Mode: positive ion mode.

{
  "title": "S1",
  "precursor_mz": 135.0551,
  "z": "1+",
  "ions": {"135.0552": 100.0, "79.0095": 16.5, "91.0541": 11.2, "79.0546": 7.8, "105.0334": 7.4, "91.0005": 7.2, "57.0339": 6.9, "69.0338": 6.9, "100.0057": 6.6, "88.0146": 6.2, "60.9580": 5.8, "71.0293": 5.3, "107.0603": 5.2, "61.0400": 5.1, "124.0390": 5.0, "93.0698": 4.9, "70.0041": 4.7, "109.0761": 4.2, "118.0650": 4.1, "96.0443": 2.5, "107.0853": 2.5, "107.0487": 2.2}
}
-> Tentative composition C7H7N2O+. tR 345 s.

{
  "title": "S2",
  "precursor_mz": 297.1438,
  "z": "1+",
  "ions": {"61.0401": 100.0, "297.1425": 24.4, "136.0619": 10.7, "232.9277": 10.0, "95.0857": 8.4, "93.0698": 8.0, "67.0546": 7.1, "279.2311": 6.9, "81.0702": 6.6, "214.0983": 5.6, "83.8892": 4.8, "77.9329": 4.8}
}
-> Tentative composition C14H21N2O5+. This spectrum alone may not be enough to confirm it. (p = 0.80). tR 344 s.
Annotated peaks: 67.0546 = C5H7+; 81.0702 = C6H9+; 93.0698 = C7H9+; 95.0857 = C7H11+; 297.1425 = C14H21N2O5+ (precursor)
Candidates for C14H20N2O5 [M+H]+, with the chance of each: CC(=O)NC(CCCCn1cc(O)c(=O)cc1C)C(=O)O (in silico): 7%; CC(=O)NC(CCCCn1ccc(=O)c(O)c1C)C(=O)O (in silico): 5%; not listed: 88%

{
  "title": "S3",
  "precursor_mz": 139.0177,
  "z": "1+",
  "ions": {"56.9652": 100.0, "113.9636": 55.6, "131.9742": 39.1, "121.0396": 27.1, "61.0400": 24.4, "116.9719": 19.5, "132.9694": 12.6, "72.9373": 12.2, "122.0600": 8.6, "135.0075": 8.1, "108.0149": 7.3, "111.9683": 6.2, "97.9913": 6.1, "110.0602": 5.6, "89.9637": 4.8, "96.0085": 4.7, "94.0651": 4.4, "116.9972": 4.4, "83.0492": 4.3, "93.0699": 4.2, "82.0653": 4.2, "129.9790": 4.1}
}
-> Unknown. tR 345 s.

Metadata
Source: Homo sapiens
Mass spectrometer: Q Exactive
Preparation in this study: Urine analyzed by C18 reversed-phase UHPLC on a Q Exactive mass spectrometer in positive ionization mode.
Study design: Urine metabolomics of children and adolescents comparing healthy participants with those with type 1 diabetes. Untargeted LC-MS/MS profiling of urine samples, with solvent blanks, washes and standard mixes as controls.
Run details: method: C18 RP-UHPLC positive mode, Q Exactive; material: urine; clinical group: type 1 diabetes
Study: SEED Grants - - Urine
